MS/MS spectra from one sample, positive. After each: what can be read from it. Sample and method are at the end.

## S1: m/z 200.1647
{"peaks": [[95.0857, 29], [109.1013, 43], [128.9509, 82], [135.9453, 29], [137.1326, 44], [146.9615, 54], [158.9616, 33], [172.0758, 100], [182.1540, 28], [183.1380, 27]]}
The ion is C11H22NO2+. tR 154 s.

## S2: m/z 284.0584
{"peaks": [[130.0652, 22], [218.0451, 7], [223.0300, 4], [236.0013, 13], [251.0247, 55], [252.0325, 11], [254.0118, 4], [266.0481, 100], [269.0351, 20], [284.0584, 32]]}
Reads as metal adduct ion. tR 155 s.

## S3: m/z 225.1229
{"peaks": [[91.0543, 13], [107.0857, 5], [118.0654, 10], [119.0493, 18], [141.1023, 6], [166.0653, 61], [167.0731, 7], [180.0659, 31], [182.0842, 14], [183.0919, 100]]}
Precursor loses C2H7N to 180.0659. Low-mass fragments fit 118.0654 C8H8N+, 91.0543 C7H7+. tR 156 s.

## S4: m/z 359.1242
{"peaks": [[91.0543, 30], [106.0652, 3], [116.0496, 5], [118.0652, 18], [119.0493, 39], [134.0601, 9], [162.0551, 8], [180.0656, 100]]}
Best ion formula, uncertain: C18H19N2O6+. tR 157 s.
Assigned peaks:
180.0656 C9H10NO3+
162.0551 C9H8NO2+
134.0601 C8H8NO+
119.0493 C8H7O+
118.0652 C8H8N+
116.0496 C8H6N+
91.0543 C7H7+

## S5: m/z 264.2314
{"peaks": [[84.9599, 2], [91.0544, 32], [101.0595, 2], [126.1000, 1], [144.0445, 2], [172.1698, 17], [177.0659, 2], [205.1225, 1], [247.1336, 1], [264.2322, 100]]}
C17H30NO+; most likely C17H30NO as [M]+. No structure assigned. Class: Benzene and substituted derivatives. tR 159 s.
Structure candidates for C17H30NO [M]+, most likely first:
C[N+](C)(CCCCCCCCO)Cc1ccccc1 (in silico) 14%
something else 86%
Assigned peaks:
264.2322 C17H30NO+ precursor
172.1698 C10H22NO+ (C7H8 lost)
91.0544 C7H7+

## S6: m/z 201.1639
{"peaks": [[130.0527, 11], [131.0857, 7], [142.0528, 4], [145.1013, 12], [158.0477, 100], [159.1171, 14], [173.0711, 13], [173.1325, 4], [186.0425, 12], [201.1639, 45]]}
Best ion formula, uncertain: C15H21+. tR 160 s.

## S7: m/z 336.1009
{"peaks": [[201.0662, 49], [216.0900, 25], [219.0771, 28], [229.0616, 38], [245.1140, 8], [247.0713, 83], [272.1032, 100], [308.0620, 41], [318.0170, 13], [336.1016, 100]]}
Candidate ion formulas, none certain: C15H18N3O4S+ (76% of fragment height). Top candidate: [M+H]+ of C15H17N3O4S. Assuming C15H18N3O4S+: fragments: 272.1032 C14H14N3O3+, 247.0713 C12H11N2O4+, 229.0616 C12H9N2O3+, 219.0771 C11H11N2O3+, 201.0662 C11H9N2O2+. tR 160 s.

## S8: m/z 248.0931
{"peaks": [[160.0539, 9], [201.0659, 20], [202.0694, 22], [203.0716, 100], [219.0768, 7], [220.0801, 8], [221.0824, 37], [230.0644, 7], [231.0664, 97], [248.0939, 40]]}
Precursor loses NH3 to 231.0664, HCN to 221.0824, CH3NO to 203.0716. tR 161 s.

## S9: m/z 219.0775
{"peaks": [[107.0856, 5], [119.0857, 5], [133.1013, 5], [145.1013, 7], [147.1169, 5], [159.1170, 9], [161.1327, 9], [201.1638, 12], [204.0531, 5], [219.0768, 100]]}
Best ion formula, uncertain: C11H11N2O3+. Another ion of the same compound would help confirm this. tR 162 s.

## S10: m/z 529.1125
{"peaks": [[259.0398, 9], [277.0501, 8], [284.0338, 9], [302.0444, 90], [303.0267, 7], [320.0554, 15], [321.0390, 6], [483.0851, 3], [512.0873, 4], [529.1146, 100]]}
Candidate ion formulas, none certain: C21H25N2O12S+ (96% of fragment height). tR 162 s.

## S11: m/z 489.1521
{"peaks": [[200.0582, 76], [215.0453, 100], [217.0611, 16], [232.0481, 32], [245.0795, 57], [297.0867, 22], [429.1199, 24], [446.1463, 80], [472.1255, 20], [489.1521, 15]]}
Possibly a dimer of the ion at 245.0795. Precursor loses NH3 to 472.1255, HNCO to 446.1463. tR 164 s.

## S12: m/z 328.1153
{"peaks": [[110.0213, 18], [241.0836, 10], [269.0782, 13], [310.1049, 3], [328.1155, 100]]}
Best ion formula, uncertain: C16H19NNaO5+. Another ion of the same compound would help confirm this. tR 165 s.
Assigned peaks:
328.1155 C16H19NNaO5+ precursor
310.1049 C16H17NNaO4+ (H2O lost)
269.0782 C14H14NaO4+ (C2H5NO lost)
241.0836 C13H14NaO3+ (C3H5NO2 lost)
110.0213 C3H5NNaO2+

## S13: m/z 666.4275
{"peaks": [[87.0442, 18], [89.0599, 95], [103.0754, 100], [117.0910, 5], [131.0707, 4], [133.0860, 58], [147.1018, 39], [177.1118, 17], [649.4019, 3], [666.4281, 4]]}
Likely COCCOCCOCCOCCOCCOCCOCCOCCOCCOCCOCCOCCOCCOCCO (C29H60O15, [M+NH4]+). Class: Organooxygen compounds. tR 167 s.
Structure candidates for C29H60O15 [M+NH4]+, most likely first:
COCCOCCOCCOCCOCCOCCOCCOCCOCCOCCOCCOCCOCCOCCO 71%
something else 29%
Assigned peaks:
666.4281 C29H64NO15+ precursor
177.1118 C8H17O4+
147.1018 C7H15O3+ (piece *CCOCCOCCOC)
133.0860 C6H13O3+
131.0707 C6H11O3+
117.0910 C6H13O2+
103.0754 C5H11O2+ (piece *CCOCCOC)
89.0599 C4H9O2+
87.0442 C4H7O2+

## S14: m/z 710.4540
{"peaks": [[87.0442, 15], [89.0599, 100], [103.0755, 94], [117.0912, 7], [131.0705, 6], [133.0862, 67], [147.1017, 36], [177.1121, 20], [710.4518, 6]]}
[M+NH4]+ of C31H64O16; best candidate, uncertain: COCCOCCOCCOCCOCCOCCOCCOCCOCCOCCOCCOCCOCCOCCOCCO. Class: Organooxygen compounds. tR 169 s.
Structure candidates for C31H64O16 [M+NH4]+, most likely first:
COCCOCCOCCOCCOCCOCCOCCOCCOCCOCCOCCOCCOCCOCCOCCO 62%
something else 38%
Assigned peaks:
710.4518 C31H68NO16+ precursor
177.1121 C8H17O4+
147.1017 C7H15O3+
133.0862 C6H13O3+
131.0705 C6H11O3+
117.0912 C6H13O2+
103.0755 C5H11O2+
89.0599 C4H9O2+
87.0442 C4H7O2+

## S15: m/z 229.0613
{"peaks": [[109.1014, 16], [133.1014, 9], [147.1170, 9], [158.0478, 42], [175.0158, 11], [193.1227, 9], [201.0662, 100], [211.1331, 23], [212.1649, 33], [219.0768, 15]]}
Best ion formula, uncertain: C12H9N2O3+. A better scan would help confirm this. tR 170 s.
Assigned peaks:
201.0662 C11H9N2O2+ (CO lost)
158.0478 C9H6N2O+•

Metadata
Organism: Amycolatopsis
Mass spectrometer: Q-Exactive
Preparation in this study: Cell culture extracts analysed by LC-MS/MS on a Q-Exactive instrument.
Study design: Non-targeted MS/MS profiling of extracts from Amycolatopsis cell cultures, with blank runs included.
Method: Q-Exactive LC-MS/MS
Material: cell culture extract
Study: Amycolatopsis Extracts
